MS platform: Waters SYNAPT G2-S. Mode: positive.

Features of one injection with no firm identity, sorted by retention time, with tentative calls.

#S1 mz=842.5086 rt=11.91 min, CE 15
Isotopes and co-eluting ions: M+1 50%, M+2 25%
86.095 [0.177], 184.071 [0.353], 230.868 [0.074], 470.359 [0.115], 481.365 [0.073], 493.316 [0.076], 493.395 [0.091], 521.354 [0.071], 606.214 [0.079], 659.442 [0.098] [C34H69KO7P+], 661.468 [0.132], 670.484 [0.119], 744.853 [0.093], 783.439 [0.794] [C43H69KO8P+ (loss of C3H9N)], 784.433 [0.440] [C42H68KNO8P+ (loss of C4H10)], 784.454 [0.147], 785.445 [0.123], 785.460 [0.168], 786.417 [0.074], 810.603 [0.076], 830.583 [0.113], 842.513 [1.000] [C46H78KNO8P+ (precursor)]
Call: Probably PC 38:7, C46H78NO8P, as [M+K]+. This ion alone may not settle the call. (p = 0.85)

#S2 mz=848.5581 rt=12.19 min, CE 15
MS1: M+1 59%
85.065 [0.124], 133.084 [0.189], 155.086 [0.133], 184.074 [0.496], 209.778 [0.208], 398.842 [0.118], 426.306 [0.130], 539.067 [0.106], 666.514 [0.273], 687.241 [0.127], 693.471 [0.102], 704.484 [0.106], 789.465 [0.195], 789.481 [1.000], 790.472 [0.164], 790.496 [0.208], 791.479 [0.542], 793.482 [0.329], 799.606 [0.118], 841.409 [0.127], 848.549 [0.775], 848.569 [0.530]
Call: No formula scored well. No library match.

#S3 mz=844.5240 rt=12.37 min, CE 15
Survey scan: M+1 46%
102.908 [0.048], 184.072 [0.212], 491.193 [0.043], 547.471 [0.056], 573.483 [0.048], 661.481 [0.097], 663.507 [0.089], 721.554 [0.051], 776.509 [0.044], 777.516 [0.043], 785.439 [0.244], 785.453 [0.457] [C43H71KO8P+ (loss of C3H9N)], 786.437 [0.069], 786.458 [0.156], 786.485 [0.044] [C43H74KNO7P+ (loss of C3H6O)], 787.471 [0.070] [C43H73KO8P+ (loss of C3H7N)], 788.467 [0.101] [C42H72KNO8P+ (loss of C4H8)], 799.283 [0.054], 810.646 [0.045], 825.573 [0.044], 828.556 [0.062], 844.524 [1.000] [C46H80KNO8P+ (precursor)]
Call: A weak lead: PC 38:6, C46H80NO8P, [M+K]+. This ion alone may not settle the call. (p = 0.67)

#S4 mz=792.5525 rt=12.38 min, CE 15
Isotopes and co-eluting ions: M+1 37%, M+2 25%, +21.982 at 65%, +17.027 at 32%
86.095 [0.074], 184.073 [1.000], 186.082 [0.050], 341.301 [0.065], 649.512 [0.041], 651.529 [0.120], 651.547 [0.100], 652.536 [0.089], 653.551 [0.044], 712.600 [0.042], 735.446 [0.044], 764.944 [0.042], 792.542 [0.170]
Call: Ion formula probably C45H79NO8P+. A better scan would help confirm this.

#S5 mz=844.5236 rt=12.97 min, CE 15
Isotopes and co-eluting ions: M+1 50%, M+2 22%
86.096 [0.018] [C5H12N+], 623.500 [0.035], 661.460 [0.051], 785.441 [0.267], 785.455 [0.420] [C43H71KO8P+ (loss of C3H9N)], 786.452 [0.231] [C42H70KNO8P+ (loss of C4H10)], 786.464 [0.076] [C43H72KO8P+•], 787.447 [0.101], 787.465 [0.055], 788.446 [0.024], 791.277 [0.019], 844.525 [1.000] [C46H80KNO8P+ (precursor)]
Call: Probably PC 38:6, C46H80NO8P, as [M+K]+. This ion alone may not settle the call. (p = 0.82)

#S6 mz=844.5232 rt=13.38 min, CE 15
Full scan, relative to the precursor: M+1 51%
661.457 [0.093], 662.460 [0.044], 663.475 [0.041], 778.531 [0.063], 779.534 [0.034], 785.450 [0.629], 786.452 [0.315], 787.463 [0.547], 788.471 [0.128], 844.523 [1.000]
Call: Ion formula C46H80KNO8P+; adduct and structure open. This ion alone may not settle the call.

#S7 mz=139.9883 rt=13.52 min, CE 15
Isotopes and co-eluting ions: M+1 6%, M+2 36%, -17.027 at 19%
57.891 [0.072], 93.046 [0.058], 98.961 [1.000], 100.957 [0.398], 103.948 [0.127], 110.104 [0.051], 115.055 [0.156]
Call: No formula scored well. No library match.

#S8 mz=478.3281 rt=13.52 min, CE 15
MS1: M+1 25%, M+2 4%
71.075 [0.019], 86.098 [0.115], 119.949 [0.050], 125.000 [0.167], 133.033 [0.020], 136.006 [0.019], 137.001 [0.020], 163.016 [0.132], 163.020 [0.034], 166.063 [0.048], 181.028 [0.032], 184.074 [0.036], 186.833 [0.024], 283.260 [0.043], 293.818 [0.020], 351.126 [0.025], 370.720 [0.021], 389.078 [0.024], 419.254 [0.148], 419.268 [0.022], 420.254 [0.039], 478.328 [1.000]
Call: Ion formula C24H49NO6P+; adduct and structure open. A better scan would help confirm this.

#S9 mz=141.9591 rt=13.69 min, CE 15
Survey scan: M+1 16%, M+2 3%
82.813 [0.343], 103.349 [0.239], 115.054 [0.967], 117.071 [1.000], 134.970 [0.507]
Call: Likely inorganic or metal-containing ion. A better scan would help confirm this. (p = 0.74)

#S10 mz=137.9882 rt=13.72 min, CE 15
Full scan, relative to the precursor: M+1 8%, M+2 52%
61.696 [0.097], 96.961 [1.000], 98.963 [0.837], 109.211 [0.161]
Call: Likely inorganic or metal-containing ion. A better scan would help confirm this. (p = 0.78)

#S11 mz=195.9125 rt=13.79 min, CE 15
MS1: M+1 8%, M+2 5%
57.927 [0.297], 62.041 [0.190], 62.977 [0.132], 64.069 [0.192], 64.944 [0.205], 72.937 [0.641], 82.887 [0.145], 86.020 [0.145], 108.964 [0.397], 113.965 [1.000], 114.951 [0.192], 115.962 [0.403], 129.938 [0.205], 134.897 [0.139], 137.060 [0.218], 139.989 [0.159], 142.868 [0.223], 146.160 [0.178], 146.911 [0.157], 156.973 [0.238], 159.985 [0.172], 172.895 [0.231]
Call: Likely inorganic or metal-containing ion. A better scan would help confirm this. (p = 0.78)

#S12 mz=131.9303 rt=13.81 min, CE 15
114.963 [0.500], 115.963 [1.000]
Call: Likely inorganic or metal-containing ion. A better scan would help confirm this. (p = 0.78)

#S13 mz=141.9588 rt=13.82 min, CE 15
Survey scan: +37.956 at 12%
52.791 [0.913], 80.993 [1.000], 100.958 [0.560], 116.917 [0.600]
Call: Likely inorganic or metal-containing ion. A better scan would help confirm this. (p = 0.78)

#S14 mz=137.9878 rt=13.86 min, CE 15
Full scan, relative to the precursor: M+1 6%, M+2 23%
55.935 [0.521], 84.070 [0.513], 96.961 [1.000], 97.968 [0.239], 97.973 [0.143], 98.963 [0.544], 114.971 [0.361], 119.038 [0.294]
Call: Likely inorganic or metal-containing ion. A better scan would help confirm this. (p = 0.78)

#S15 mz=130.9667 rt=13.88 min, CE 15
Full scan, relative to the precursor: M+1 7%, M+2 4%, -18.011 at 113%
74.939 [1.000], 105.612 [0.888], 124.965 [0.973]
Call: Likely inorganic or metal-containing ion. A better scan would help confirm this. (p = 0.78)
